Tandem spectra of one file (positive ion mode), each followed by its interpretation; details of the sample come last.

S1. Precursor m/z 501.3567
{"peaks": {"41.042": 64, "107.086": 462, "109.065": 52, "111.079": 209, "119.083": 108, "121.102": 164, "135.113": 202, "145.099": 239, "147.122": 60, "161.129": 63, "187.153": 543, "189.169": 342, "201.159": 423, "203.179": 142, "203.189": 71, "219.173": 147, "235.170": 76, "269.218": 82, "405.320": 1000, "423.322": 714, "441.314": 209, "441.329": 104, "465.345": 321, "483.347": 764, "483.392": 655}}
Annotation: Tentative composition C31H49O5+. Eluted at 8.3 min.

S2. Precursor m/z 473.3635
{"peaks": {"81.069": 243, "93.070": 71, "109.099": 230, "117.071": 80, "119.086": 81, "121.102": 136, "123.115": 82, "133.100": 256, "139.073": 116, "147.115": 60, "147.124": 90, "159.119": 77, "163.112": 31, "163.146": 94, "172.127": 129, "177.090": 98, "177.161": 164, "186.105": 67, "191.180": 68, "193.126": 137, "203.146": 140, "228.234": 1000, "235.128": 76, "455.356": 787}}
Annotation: Tentative composition C30H49O4+. Eluted at 8.0 min.

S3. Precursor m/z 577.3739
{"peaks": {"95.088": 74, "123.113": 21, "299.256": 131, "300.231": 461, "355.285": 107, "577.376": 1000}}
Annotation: [M+K]+ of C28H58O9; a weak lead is Octaethylene glycol monododecyl ether, CCCCCCCCCCCCOCCOCCOCCOCCOCCOCCOCCOCCO or something close to it. This ion alone may not settle the call. Estimated probability 0.55. Eluted at 8.0 min.
Peak formulas, by exact mass: 577.376 C28H58KO9+ (precursor); 299.256 C18H35O3+

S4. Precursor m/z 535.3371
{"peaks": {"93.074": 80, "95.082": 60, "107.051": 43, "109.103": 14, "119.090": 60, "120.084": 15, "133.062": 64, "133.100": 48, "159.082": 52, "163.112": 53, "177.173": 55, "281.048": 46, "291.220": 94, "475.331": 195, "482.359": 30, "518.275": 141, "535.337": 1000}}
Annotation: Composition C32H48NaO5+; not identified further. This ion alone may not settle the call. Eluted at 7.8 min.

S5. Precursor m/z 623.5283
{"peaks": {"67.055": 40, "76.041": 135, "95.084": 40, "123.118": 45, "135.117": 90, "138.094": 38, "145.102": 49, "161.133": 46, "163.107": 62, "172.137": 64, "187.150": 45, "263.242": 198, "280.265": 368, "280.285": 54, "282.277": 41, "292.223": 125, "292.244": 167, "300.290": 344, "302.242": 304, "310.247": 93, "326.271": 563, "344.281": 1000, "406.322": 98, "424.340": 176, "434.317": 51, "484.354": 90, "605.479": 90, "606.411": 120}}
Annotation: Low-mass fragments fit 163.107 C6H15N2O3+, 76.041 C2H6NO2+. No confident formula. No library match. Eluted at 8.3 min.

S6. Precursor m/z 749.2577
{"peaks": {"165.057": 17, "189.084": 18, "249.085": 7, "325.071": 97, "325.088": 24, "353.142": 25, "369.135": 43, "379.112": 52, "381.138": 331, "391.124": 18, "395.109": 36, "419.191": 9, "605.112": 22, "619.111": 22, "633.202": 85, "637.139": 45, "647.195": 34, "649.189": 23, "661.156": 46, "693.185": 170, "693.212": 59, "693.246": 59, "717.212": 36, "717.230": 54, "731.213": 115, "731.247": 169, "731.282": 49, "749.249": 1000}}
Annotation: Precursor loses H2O to 731.247, CH4O to 717.230. No confident formula. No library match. Eluted at 7.8 min.

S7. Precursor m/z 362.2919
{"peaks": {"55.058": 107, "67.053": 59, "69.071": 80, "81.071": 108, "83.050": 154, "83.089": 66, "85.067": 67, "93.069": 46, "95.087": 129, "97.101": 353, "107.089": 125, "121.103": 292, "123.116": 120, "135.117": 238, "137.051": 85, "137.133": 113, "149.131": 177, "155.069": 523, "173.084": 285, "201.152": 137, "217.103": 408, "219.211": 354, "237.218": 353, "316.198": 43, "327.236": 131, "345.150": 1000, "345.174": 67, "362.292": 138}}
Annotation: Low-mass fragments fit 137.133 C10H17+, 135.117 C10H15+, 97.101 C7H13+, 95.087 C7H11+, 81.071 C6H9+, 69.071 C5H9+. No confident formula. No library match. Eluted at 8.2 min.

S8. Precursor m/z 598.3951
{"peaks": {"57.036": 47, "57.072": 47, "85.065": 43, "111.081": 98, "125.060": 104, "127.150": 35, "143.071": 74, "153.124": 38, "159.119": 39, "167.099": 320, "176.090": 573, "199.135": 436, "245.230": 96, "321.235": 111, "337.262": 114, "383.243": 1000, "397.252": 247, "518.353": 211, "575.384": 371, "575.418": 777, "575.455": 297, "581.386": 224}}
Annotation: Tentative composition C32H56NO9+. Eluted at 7.9 min.

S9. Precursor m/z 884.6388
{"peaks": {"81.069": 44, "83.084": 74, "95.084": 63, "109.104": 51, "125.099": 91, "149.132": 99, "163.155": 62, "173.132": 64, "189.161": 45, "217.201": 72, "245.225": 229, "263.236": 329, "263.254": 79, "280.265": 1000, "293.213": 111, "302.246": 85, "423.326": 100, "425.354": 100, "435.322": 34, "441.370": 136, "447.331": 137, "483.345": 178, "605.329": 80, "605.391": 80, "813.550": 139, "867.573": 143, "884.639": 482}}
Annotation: Low-mass fragments fit 163.155 C6H19N4O+, 83.084 C6H11+. No confident formula. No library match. Eluted at 8.3 min.

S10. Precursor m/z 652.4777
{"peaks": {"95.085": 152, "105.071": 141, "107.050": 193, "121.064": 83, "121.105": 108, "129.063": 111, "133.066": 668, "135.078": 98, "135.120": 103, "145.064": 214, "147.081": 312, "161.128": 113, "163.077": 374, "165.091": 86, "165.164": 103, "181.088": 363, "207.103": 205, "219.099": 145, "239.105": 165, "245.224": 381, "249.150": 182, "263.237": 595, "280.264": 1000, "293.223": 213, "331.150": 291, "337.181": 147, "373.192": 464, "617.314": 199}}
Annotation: Low-mass fragments fit 165.164 C12H21+, 105.071 C8H9+. No confident formula. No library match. Eluted at 8.4 min.

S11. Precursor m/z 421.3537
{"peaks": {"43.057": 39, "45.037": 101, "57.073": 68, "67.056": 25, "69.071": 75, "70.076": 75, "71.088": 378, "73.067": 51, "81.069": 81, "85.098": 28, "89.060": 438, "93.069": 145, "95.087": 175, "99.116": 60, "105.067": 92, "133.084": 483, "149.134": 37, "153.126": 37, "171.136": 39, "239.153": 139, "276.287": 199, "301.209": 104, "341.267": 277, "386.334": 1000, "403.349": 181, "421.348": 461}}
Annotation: C23H49O6+; most likely C23H48O6 as [M+H]+. No structure assigned. Eluted at 8.0 min.

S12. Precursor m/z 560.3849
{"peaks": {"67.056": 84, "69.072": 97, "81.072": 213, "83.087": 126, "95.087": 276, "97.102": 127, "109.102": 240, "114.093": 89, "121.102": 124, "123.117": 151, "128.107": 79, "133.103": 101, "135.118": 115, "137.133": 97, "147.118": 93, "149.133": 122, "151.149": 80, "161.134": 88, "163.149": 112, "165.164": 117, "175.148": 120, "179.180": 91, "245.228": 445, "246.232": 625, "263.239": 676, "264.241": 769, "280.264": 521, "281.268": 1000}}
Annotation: Low-mass fragments fit 165.164 C12H21+, 163.149 C12H19+, 151.149 C11H19+, 149.133 C11H17+, 137.133 C10H17+, 135.118 C10H15+, 123.117 C9H15+, 121.102 C9H13+, 114.093 C6H12NO+, 109.102 C8H13+, 97.102 C7H13+, 95.087 C7H11+, 83.087 C6H11+, 81.072 C6H9+. No confident formula. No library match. Eluted at 8.4 min.

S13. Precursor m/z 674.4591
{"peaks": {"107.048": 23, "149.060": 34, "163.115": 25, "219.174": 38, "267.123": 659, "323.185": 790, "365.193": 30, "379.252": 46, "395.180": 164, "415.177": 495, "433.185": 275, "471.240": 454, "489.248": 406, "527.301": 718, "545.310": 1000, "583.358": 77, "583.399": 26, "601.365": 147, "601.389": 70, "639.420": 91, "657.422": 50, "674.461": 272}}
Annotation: Likely CC(C)(C)c1cc(CCC(=O)OCC(CO)(CO)COC(=O)CCc2cc(C(C)(C)C)c(O)c(C(C)(C)C)c2)cc(C(C)(C)C)c1O (C39H60O8, [M+NH4]+). Estimated probability 0.74. Eluted at 8.3 min.
Chance of each structure for C39H60O8 [M+NH4]+: CC(C)(C)c1cc(CCC(=O)OCC(CO)(CO)COC(=O)CCc2cc(C(C)(C)C)c(O)c(C(C)(C)C)c2)cc(C(C)(C)C)c1O: 0.74; something else: 0.26
Peak formulas, by exact mass: 674.461 C39H64NO8+ (precursor); 545.310 C31H45O8+ (loss of C8H19N); 489.248 C27H37O8+ (loss of C12H27N); 433.185 C23H29O8+; 323.185 C18H27O5+; 267.123 C14H19O5+

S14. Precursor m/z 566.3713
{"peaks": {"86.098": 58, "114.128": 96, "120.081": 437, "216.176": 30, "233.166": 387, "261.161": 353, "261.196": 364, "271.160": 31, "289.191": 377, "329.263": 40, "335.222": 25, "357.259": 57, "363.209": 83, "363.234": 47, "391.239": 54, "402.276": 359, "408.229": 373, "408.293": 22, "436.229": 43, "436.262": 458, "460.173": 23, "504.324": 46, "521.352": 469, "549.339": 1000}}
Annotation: Composition C32H48N5O4+; not identified further. Estimated probability 0.98. Eluted at 7.7 min.
Peak formulas, by exact mass: 521.352 C31H45N4O3+ (loss of CH3NO); 504.324 C31H42N3O3+ (loss of CH6N2O); 402.276 C23H36N3O3+ (loss of C9H12N2O); 363.234 C25H31O2+; 363.209 C23H27N2O2+; 357.259 C27H33+; 289.191 C17H25N2O2+; 261.196 C16H25N2O+; 261.161 C15H21N2O2+; 233.166 C14H21N2O+; 120.081 C8H10N+; 114.128 C7H16N+

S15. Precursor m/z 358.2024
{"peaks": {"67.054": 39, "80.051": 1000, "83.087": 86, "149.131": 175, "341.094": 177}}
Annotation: Low-mass fragments fit 83.087 C6H11+, 80.051 C5H6N+. No confident formula. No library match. Eluted at 7.7 min.

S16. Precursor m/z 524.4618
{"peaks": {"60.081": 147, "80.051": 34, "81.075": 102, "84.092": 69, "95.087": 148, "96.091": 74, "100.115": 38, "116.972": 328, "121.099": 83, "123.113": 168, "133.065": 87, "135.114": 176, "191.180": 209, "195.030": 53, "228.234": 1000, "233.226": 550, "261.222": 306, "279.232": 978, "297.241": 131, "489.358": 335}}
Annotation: Low-mass fragments fit 95.087 C7H11+, 60.081 C3H10N+. No confident formula. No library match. Eluted at 8.0 min.

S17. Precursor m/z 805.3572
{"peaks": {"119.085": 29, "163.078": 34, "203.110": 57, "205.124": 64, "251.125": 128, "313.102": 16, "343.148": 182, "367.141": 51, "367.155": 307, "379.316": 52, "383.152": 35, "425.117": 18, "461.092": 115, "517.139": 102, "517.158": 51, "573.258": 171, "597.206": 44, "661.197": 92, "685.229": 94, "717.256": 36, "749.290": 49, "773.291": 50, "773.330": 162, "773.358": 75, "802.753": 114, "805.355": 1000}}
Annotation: Precursor loses CH4O to 773.330, C4H8 to 749.290. No confident formula. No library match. Eluted at 7.8 min.

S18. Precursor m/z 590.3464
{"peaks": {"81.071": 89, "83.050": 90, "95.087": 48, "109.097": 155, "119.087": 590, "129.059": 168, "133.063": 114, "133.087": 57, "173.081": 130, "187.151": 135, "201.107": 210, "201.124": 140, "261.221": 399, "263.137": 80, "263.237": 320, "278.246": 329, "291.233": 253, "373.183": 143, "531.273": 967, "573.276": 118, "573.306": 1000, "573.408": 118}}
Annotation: Precursor loses C3H9N to 531.273. Low-mass fragments fit 81.071 C6H9+. No confident formula. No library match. Eluted at 8.1 min.

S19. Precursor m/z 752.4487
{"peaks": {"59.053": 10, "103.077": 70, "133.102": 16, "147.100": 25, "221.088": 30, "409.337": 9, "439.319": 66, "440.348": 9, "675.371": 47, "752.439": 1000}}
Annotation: Low-mass fragments fit 133.102 C10H13+, 103.077 C5H11O2+. No confident formula. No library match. Eluted at 8.0 min.

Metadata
Source given for the study: unidentified soil organisms
Acquired on: TripleTOF 5600
This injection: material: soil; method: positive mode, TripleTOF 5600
Title: Nitrogen deposition soil samples
Tags: untargeted soil metabolomics
MassIVE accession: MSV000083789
